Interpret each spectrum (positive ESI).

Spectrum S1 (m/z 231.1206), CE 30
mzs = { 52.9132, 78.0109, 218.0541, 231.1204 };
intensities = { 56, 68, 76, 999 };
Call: Composition C9H20NaO5+; not identified further. Another ion of the same compound would help confirm this. tR 2.0 min.

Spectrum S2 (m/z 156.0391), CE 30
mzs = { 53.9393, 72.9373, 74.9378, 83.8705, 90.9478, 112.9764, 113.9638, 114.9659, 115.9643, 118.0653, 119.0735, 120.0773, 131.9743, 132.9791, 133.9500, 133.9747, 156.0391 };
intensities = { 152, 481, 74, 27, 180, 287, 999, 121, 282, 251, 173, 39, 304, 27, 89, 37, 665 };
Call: Likely inorganic or metal-containing ion. tR 2.1 min.

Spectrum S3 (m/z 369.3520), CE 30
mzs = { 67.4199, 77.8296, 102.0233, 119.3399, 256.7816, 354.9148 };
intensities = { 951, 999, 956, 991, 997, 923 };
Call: Tentative composition C27H45+. Some main peaks are unassigned, so the spectrum may be mixed. tR 2.0 min.

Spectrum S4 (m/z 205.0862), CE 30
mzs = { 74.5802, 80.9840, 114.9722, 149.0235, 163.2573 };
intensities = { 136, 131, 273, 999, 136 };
ion = ["", "", "", "C8H5O3+", ""]
Call: Composition C12H13O3+; not identified further. tR 2.1 min.
Chance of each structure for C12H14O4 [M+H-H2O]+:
Monobutyl phthalate, CCCCOC(=O)c1ccccc1C(=O)O (0.14)
none of these (0.86)

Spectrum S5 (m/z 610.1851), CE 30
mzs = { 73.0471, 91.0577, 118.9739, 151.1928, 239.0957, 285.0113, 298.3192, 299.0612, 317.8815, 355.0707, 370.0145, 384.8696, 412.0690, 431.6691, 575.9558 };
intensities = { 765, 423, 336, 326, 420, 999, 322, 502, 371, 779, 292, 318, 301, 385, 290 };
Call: Likely siloxane background ion. A better scan would help confirm this. tR 2.1 min.

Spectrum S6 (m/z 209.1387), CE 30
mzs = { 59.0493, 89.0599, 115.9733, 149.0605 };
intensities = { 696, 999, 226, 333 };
ion = ["C3H7O+", "C4H9O2+", "", ""]
Call: Tentatively COCCOCCOCCOCCO (C9H20O5, [M+H]+). Likely class: Organooxygen compounds. tR 2.0 min.
Chance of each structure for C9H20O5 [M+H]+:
COCCOCCOCCOCCO (0.57)
1-methoxy-2-[2-(2-methoxyethoxymethoxy)ethoxy]ethane, COCCOCCOCOCCOC (0.05)
3-[2-[2-(2-hydroxyethoxy)ethoxy]ethoxy]propan-1-ol, OCCCOCCOCCOCCO (in silico) (0.04)
none of these (0.34)

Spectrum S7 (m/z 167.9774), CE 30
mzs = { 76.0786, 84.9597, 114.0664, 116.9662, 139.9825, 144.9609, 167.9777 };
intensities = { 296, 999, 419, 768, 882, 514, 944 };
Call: Likely inorganic or metal-containing ion. tR 2.1 min.

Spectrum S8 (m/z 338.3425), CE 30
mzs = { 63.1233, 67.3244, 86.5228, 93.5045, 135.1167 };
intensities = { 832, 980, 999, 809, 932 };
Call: Composition C22H44NO+; not identified further. A better scan would help confirm this. Some main peaks are unassigned, so the spectrum may be mixed. tR 2.1 min.

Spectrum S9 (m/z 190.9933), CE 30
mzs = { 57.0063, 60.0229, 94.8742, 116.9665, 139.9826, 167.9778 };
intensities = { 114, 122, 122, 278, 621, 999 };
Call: Likely inorganic or metal-containing ion. tR 2.1 min.

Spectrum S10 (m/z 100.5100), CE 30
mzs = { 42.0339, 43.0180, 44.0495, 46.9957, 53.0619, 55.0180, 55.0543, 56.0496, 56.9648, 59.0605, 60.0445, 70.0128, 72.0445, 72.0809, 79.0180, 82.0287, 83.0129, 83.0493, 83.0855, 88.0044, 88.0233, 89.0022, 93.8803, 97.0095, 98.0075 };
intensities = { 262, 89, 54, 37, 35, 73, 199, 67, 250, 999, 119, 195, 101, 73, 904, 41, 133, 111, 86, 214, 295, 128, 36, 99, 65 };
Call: Formula: undetermined. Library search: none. tR 2.0 min.

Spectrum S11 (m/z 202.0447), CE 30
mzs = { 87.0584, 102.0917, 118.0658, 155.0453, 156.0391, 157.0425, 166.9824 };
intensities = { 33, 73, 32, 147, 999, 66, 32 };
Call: Composition C9H11ClNO2+; not identified further. What was isolated is the M+2 isotope of that ion. tR 2.1 min.

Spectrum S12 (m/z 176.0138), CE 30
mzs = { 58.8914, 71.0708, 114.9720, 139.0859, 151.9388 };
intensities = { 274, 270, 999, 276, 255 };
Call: Likely inorganic or metal-containing ion. tR 2.1 min.

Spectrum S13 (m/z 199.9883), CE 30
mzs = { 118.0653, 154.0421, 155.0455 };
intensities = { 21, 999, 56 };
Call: Likely inorganic or metal-containing ion. A better scan would help confirm this. The spectrum may be mixed. tR 2.1 min.

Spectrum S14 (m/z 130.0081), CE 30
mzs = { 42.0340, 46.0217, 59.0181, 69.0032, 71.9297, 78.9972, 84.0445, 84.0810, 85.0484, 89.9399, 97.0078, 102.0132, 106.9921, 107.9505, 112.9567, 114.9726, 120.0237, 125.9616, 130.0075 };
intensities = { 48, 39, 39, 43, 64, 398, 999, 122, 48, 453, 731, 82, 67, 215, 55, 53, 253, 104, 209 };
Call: Formula: undetermined. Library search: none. The spectrum may be mixed. tR 2.1 min.

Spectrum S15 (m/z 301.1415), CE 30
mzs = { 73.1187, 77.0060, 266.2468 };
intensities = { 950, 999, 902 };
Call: Composition C16H22NaO4+; not identified further. Another ion of the same compound would help confirm this. Some main peaks are unassigned, so the spectrum may be mixed. tR 2.0 min.

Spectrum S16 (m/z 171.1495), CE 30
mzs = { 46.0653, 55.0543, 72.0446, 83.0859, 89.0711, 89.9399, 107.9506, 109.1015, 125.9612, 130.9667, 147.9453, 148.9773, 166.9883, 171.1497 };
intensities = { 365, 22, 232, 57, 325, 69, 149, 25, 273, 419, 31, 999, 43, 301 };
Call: Tentative composition C9H19N2O+. Some main peaks are unassigned, so the spectrum may be mixed. tR 2.0 min.

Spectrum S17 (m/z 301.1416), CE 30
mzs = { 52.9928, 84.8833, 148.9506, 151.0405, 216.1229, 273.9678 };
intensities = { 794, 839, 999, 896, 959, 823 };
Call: Composition C16H22NaO4+; not identified further. Another ion of the same compound would help confirm this. Some main peaks are unassigned, so the spectrum may be mixed. tR 2.1 min.

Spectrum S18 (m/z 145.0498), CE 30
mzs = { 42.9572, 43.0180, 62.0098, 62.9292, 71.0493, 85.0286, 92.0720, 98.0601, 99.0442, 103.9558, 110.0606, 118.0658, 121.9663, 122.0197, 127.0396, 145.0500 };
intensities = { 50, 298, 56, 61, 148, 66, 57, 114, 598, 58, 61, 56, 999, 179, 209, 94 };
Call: Composition C6H9O4+; not identified further. Some main peaks are unassigned, so the spectrum may be mixed. tR 2.0 min.

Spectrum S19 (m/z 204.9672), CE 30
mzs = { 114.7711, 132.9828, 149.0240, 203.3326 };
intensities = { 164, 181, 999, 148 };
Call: Likely inorganic or metal-containing ion. A better scan would help confirm this. The spectrum may be mixed. tR 2.1 min.

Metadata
Instrument: Thermo Orbitrap Exploris 120
Study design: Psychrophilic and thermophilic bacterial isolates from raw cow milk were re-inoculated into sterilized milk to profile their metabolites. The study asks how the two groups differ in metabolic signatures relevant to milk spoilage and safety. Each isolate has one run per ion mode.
Run details: group: psychrophile; strain: isolate D73; method: positive ion mode; treatment: psychrophilic isolate inoculated, 6.5 C for 10 days; material: sterilized milk culture
Study: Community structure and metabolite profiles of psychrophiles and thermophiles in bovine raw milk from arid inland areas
